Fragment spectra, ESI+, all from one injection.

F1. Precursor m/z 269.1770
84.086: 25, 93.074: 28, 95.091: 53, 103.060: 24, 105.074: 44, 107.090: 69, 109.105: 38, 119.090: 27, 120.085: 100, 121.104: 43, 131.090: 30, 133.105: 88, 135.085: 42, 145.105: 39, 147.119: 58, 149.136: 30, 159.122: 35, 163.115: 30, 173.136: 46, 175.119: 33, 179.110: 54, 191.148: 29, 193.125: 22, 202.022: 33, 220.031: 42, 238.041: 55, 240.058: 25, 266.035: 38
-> Ion formula probably C15H25O4+. A better scan would help confirm this. Much of the strong signal is not assigned to this ion. Observed at 3.1 min.

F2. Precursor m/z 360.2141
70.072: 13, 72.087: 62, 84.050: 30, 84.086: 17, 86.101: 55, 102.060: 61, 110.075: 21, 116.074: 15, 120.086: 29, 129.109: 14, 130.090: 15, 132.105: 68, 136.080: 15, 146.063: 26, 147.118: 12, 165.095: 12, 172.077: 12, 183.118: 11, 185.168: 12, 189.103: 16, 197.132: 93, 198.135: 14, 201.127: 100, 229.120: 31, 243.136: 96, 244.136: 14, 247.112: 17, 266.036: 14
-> Ion C16H30N3O6+, likely [M+H]+ of C16H29N3O6; structure open. Observed at 3.2 min.

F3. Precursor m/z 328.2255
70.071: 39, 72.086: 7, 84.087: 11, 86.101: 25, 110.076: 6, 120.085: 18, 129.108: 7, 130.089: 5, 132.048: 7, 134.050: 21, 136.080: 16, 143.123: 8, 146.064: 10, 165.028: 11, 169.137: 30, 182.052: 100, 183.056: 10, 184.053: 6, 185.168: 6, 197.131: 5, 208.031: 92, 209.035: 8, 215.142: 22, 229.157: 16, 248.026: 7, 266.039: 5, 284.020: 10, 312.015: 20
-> Ion formula probably C16H30N3O4+. A better scan would help confirm this. Much of the strong signal is not assigned to this ion. Observed at 3.2 min.

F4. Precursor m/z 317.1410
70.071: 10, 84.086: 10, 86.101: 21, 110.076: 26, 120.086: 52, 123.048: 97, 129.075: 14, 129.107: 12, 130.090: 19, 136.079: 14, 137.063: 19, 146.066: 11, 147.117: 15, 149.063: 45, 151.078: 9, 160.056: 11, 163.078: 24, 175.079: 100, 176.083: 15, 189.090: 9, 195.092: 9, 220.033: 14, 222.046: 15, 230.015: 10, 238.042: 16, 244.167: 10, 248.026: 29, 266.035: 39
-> Ion formula probably C18H21O5+. A better scan would help confirm this. Much of the strong signal is not assigned to this ion. Observed at 3.2 min.

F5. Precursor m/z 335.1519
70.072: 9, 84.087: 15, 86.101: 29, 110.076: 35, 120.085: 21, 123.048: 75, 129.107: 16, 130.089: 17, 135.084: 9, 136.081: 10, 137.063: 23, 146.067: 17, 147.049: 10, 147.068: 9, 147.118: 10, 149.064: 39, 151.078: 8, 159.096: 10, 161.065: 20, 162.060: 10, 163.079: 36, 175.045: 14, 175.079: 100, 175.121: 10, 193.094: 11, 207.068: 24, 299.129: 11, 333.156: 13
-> Ion C18H23O6+, likely [M+H]+ of C18H22O6; structure open. Much of the strong signal is not assigned to this ion. Observed at 3.2 min.

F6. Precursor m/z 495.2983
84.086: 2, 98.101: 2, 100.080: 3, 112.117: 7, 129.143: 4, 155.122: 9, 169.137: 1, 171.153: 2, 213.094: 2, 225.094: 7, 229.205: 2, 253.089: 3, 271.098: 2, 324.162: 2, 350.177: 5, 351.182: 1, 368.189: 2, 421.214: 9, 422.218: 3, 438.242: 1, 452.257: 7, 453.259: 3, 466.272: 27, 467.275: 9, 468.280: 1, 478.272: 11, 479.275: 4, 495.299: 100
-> Ion C28H39N4O4+, likely [M+H]+ of C28H38N4O4; structure open. Class: Macrolactams. Observed at 3.2 min.
Peak formulas, by exact mass: 213.094 = C14H13O2+; 225.094 = C15H13O2+; 229.205 = C11H25N4O+; 253.089 = C16H13O3+; 271.098 = C16H15O4+; 324.162 = C20H22NO3+; 350.177 = C22H24NO3+; 368.189 = C22H26NO4+; 421.214 = C25H29N2O4+ loss of C3H10N2; 438.242 = C25H32N3O4+ loss of C3H7N; 452.257 = C26H34N3O4+ loss of C2H5N; 466.272 = C27H36N3O4+ loss of CH3N; 478.272 = C28H36N3O4+ loss of NH3; 495.299 = C28H39N4O4+ precursor
Chance of each structure for C28H38N4O4 [M+H]+: O=C1CC2NCCCNCCCCN(CCCN1)C(=O)CCc1ccc(O)c(c1)Oc1ccc2cc1 (in silico) (0.17); none of these (0.83)

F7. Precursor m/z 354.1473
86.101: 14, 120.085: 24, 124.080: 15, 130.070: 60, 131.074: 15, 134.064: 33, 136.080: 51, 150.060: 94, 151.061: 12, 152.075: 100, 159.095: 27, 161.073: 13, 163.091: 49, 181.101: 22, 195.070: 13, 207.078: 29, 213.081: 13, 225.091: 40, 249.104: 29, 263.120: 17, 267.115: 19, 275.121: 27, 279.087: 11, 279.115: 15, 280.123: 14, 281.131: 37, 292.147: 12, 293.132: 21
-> Ion formula probably C19H20N3O4+. Much of the strong signal is not assigned to this ion. Observed at 3.2 min.

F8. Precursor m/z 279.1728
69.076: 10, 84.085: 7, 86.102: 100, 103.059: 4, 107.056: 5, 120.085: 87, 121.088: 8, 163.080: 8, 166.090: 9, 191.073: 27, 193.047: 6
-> Composition C15H23N2O3+; not identified further. A better scan would help confirm this. Much of the strong signal is not assigned to this ion. Observed at 3.3 min.

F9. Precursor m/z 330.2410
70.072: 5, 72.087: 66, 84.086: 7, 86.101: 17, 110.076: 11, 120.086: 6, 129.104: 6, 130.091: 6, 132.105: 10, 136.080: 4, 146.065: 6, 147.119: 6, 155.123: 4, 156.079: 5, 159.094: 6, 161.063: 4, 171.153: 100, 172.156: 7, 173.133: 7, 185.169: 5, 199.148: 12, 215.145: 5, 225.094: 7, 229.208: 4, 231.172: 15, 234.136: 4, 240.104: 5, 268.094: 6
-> Ion formula probably C16H32N3O4+. A better scan would help confirm this. Much of the strong signal is not assigned to this ion. Observed at 3.3 min.

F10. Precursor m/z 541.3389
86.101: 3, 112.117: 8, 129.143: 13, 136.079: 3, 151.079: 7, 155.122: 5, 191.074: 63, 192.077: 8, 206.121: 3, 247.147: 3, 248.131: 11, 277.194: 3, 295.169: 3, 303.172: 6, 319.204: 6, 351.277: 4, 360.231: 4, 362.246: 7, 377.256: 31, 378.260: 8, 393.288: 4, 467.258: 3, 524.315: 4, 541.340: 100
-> Ion C30H45N4O5+, likely [M+H]+ of C30H44N4O5; structure open. Observed at 3.3 min.
Peak formulas, by exact mass: 191.074 = C14H9N+•; 247.147 = C14H19N2O2+; 248.131 = C14H18NO3+; 277.194 = C16H25N2O2+; 295.169 = C15H23N2O4+; 303.172 = C17H23N2O3+; 319.204 = C18H27N2O3+; 360.231 = C20H30N3O3+; 362.246 = C20H32N3O3+; 377.256 = C20H33N4O3+; 393.288 = C21H37N4O3+; 467.258 = C27H35N2O5+ loss of C3H10N2; 524.315 = C30H42N3O5+ loss of NH3; 541.340 = C30H45N4O5+ precursor

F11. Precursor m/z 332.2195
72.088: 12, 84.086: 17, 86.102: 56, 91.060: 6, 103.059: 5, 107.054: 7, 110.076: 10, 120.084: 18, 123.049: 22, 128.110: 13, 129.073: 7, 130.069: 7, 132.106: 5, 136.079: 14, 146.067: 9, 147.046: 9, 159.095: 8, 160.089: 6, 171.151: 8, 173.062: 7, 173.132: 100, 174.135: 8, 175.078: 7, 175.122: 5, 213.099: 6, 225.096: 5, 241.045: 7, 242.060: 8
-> Ion formula probably C15H30N3O5+. A better scan would help confirm this. Much of the strong signal is not assigned to this ion. Observed at 3.3 min.

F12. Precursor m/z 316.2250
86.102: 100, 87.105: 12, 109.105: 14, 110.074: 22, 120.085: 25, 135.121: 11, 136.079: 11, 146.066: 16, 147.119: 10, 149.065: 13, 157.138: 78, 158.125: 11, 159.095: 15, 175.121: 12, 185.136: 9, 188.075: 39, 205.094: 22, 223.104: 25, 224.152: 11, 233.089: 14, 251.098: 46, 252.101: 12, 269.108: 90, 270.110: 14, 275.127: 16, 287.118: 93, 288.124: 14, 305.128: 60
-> Ion formula probably C15H30N3O4+. A better scan would help confirm this. Much of the strong signal is not assigned to this ion. Observed at 3.4 min.

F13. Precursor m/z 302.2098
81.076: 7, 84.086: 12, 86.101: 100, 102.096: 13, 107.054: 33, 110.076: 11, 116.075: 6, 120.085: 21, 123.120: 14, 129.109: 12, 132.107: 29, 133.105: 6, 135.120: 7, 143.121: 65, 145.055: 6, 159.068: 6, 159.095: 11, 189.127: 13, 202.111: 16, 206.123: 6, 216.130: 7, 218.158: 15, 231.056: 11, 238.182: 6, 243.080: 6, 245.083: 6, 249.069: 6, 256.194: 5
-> Ion formula probably C14H28N3O4+. Much of the strong signal is not assigned to this ion. Observed at 3.4 min.

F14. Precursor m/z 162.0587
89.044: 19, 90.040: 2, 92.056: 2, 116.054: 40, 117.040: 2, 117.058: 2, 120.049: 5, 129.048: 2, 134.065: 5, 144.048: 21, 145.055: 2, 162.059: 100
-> Composition C6H12NO2S+; not identified further. A better scan would help confirm this. Observed at 3.4 min.
Peak formulas, by exact mass: 89.044 = C4H9S+ loss of C2H3NO2; 116.054 = C5H10NS+ loss of CH2O2; 120.049 = C4H10NOS+ loss of C2H2O; 134.065 = C5H12NOS+ loss of CO; 144.048 = C6H10NOS+ loss of H2O; 162.059 = C6H12NO2S+ precursor

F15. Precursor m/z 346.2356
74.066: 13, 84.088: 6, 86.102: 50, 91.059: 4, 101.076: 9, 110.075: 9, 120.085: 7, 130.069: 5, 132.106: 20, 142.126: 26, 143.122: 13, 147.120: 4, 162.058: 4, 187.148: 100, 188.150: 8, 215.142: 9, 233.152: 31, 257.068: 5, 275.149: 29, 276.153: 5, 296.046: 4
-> Ion C16H32N3O5+, likely [M+H]+ of C16H31N3O5; structure open. Observed at 3.4 min.

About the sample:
Source: Mus musculus
Instrument: impact
Preparation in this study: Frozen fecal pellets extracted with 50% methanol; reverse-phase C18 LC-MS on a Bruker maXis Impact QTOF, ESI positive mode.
Treatment: Trypanosoma cruzi infection (CL+Luc)
Extract: 50% methanol
Material: feces
Health: Chagas disease (infected)
Time: day 35 post-infection
Infection phase: post
Latitude and longitude as deposited: 32.84 N, 117.26 W
Method: LC-MS C18 positive ESI, maXis Impact
